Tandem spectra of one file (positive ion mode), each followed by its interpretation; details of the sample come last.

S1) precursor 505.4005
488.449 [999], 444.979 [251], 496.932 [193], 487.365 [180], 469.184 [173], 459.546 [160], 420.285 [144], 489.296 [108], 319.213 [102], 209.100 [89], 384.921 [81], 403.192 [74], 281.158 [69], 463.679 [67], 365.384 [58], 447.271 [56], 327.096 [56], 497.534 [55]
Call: Ion formula probably C30H53N2O4+. This scan alone may not settle the call. Some main peaks are unassigned, so the spectrum may be mixed. Observed at 15.3 min.

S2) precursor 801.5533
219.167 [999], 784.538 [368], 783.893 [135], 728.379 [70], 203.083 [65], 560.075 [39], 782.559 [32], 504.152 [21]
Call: Ion formula probably C48H73N4O6+. This scan alone may not settle the call. Some main peaks are unassigned, so the spectrum may be mixed. Observed at 14.4 min.

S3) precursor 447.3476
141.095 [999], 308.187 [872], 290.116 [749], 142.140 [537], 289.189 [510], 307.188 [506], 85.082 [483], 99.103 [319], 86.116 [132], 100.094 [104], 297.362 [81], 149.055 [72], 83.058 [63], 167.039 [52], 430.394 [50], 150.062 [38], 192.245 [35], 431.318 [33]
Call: Ion formula probably C28H47O4+. Some main peaks are unassigned, so the spectrum may be mixed. Observed at 14.8 min.

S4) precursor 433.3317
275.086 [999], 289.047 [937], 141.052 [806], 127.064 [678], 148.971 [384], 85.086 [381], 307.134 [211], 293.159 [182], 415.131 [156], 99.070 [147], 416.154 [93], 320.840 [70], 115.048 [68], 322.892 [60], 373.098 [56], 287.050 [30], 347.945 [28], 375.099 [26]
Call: Ion formula probably C27H45O4+. This scan alone may not settle the call. Some main peaks are unassigned, so the spectrum may be mixed. Observed at 15.4 min.

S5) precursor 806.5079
588.347 [999] [C38H47NNaO3+], 370.168 [476] [C24H22N2O2+•], 241.143 [71]
Call: Ion C48H69N3NaO6+, likely [M+Na]+ of C48H69N3O6; structure open. Class: Benzene and substituted derivatives. This scan alone may not settle the call. Estimated probability 0.75. Observed at 14.4 min.
Ranked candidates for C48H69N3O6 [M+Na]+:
  Irganox 3114, CC(C)(C)c1cc(Cn2c(=O)n(Cc3cc(C(C)(C)C)c(O)c(C(C)(C)C)c3)c(=O)n(Cc3cc(C(C)(C)C)c(O)c(C(C)(C)C)c3)c2=O)cc(C(C)(C)C)c1O (0.30)
  not listed (0.70)

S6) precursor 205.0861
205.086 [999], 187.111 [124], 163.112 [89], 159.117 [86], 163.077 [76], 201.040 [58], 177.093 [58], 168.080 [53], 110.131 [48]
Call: Ion formula probably C12H13O3+. This scan alone may not settle the call. Observed at 14.6 min.

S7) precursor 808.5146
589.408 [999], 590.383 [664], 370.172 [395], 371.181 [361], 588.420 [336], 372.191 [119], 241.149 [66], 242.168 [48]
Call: Ion formula probably C48H69N3NaO6+. What was isolated is the M+2 isotope of that ion. Estimated probability 0.69. Observed at 14.3 min.

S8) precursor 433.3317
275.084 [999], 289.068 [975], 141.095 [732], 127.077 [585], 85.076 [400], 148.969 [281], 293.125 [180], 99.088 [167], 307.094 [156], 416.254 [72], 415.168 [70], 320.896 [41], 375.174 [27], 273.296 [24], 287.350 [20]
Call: Ion formula probably C27H45O4+. This scan alone may not settle the call. Some main peaks are unassigned, so the spectrum may be mixed. Observed at 14.9 min.

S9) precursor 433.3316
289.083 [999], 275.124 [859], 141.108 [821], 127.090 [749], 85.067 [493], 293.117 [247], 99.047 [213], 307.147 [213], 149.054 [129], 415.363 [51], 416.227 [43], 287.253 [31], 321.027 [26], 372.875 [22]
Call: Ion formula probably C27H45O4+. This scan alone may not settle the call. Some main peaks are unassigned, so the spectrum may be mixed. Observed at 14.5 min.

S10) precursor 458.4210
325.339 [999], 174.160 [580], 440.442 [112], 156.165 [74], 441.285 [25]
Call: Ion formula probably C27H56NO4+. This scan alone may not settle the call. Observed at 14.6 min.

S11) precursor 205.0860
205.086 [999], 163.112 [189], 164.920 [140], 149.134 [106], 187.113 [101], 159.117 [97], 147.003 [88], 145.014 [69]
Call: Ion formula probably C12H13O3+. This scan alone may not settle the call. Observed at 15.2 min.

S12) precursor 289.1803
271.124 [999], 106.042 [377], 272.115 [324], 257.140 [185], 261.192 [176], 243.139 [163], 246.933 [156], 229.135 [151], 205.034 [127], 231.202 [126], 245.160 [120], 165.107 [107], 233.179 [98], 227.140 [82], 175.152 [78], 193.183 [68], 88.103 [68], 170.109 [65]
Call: Ion formula C18H25O3+; adduct and structure open. This scan alone may not settle the call. Some main peaks are unassigned, so the spectrum may be mixed. Observed at 15.4 min.

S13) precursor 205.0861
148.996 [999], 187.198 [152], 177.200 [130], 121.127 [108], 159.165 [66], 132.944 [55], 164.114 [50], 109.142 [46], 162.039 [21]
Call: Ion formula probably C12H13O3+. This scan alone may not settle the call. Some main peaks are unassigned, so the spectrum may be mixed. Observed at 14.6 min.

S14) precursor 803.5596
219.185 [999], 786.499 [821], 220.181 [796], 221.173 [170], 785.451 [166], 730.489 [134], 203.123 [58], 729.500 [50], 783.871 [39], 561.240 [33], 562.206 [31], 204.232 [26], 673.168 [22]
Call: Ion formula probably C48H73N4O6+. What was isolated is the M+2 isotope of that ion. Observed at 14.4 min.

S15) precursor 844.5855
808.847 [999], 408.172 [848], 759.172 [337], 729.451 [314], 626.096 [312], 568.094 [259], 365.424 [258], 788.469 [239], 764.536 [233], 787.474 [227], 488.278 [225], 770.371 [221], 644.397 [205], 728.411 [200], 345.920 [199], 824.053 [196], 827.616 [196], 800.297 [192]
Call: Ion formula probably C49H83NO8P+. This scan alone may not settle the call. Observed at 14.4 min.

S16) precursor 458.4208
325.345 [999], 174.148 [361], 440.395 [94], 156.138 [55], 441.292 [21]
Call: Ion formula probably C27H56NO4+. This scan alone may not settle the call. Observed at 14.8 min.

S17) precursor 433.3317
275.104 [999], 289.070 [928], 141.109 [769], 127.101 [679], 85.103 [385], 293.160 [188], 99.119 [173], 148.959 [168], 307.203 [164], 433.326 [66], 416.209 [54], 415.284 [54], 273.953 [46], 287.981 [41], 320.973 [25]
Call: Ion formula probably C27H45O4+. This scan alone may not settle the call. Some main peaks are unassigned, so the spectrum may be mixed. Observed at 14.7 min.

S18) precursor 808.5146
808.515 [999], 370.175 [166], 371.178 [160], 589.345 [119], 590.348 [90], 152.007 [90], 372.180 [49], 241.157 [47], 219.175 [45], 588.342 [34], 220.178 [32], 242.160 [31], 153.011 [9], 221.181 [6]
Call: Ion formula probably C48H69N3NaO6+. What was isolated is the M+2 isotope of that ion. Estimated probability 0.66. Observed at 14.3 min.

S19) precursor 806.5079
806.509 [999] [C48H69N3NaO6+ (precursor)], 370.174 [215] [C18H25N3NaO4+], 588.342 [162], 152.007 [52] [C3H3N3NaO3+], 241.157 [40] [C15H22NaO+], 219.175 [39] [C15H23O+]
Call: Tentatively CC(C)Cc1cc(Cn2c(=O)n(Cc3cc(CC(C)C)c(O)c(C(C)(C)C)c3)c(=O)n(Cc3cc(CC(C)C)c(O)c(C(C)(C)C)c3)c2=O)cc(C(C)(C)C)c1O or a related isomer (C48H69N3O6, [M+Na]+). Estimated probability 0.51. Observed at 14.4 min.
Ranked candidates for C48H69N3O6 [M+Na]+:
  Irganox 3114, CC(C)(C)c1cc(Cn2c(=O)n(Cc3cc(C(C)(C)C)c(O)c(C(C)(C)C)c3)c(=O)n(Cc3cc(C(C)(C)C)c(O)c(C(C)(C)C)c3)c2=O)cc(C(C)(C)C)c1O (0.30)
  CC(C)Cc1cc(Cn2c(=O)n(Cc3cc(CC(C)C)c(O)c(C(C)(C)C)c3)c(=O)n(Cc3cc(CC(C)C)c(O)c(C(C)(C)C)c3)c2=O)cc(C(C)(C)C)c1O (0.03)
  not listed (0.67)

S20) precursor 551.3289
439.204 [999] [C26H32O4P+], 383.142 [285] [C22H24O4P+], 495.267 [151] [C30H40O4P+ (loss of C4H8)], 327.078 [32]
Call: [M+H]+ of C34H47O4P; best candidate, uncertain: bis(2,4-ditert-butylphenyl) phenyl phosphate, CC(C)(C)c1ccc(OP(=O)(Oc2ccccc2)Oc2ccc(C(C)(C)C)cc2C(C)(C)C)c(C(C)(C)C)c1. Estimated probability 0.55. Observed at 15.1 min.
Ranked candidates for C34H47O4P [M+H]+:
  bis(2,4-ditert-butylphenyl) phenyl phosphate, CC(C)(C)c1ccc(OP(=O)(Oc2ccccc2)Oc2ccc(C(C)(C)C)cc2C(C)(C)C)c(C(C)(C)C)c1 (0.55)
  not listed (0.45)

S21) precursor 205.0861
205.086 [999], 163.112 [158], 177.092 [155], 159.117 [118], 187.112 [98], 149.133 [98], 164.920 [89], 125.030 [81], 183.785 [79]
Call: Ion formula probably C12H13O3+. This scan alone may not settle the call. Observed at 14.8 min.

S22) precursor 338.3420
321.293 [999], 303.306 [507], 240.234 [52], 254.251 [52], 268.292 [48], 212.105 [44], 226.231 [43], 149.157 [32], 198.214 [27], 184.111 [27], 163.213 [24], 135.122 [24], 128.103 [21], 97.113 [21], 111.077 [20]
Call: Ion formula C22H44NO+; adduct and structure open. This scan alone may not settle the call. Some main peaks are unassigned, so the spectrum may be mixed. Observed at 14.4 min.

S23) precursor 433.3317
149.024 [999] [C8H5O3+], 115.098 [278], 98.984 [194], 133.109 [62], 210.949 [42], 133.083 [28], 373.179 [23], 204.994 [23], 163.027 [21], 178.228 [20]
Call: Ion formula probably C27H45O4+. Estimated probability 0.58. Observed at 15.4 min.
Ranked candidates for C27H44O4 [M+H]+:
  2-O-decyl 1-O-nonyl benzene-1,2-dicarboxylate, CCCCCCCCCCOC(=O)c1ccccc1C(=O)OCCCCCCCCC (0.10)
  not listed (0.90)

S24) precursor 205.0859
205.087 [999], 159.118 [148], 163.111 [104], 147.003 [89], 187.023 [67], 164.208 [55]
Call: Ion formula probably C12H13O3+. This scan alone may not settle the call. Observed at 15.1 min.

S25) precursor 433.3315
149.024 [999] [C8H5O3+], 133.083 [137], 98.984 [66], 167.034 [26]
Call: Ion formula probably C27H45O4+. Estimated probability 0.58. Observed at 14.3 min.
Ranked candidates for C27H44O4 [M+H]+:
  2-O-decyl 1-O-nonyl benzene-1,2-dicarboxylate, CCCCCCCCCCOC(=O)c1ccccc1C(=O)OCCCCCCCCC (0.16)
  not listed (0.84)

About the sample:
Species: Homo sapiens
Acquired on: LTQ Velos ETD
Clinical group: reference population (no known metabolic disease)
Material: cerebrospinal fluid
Method: lipidomics LC-MS/MS positive mode
Project: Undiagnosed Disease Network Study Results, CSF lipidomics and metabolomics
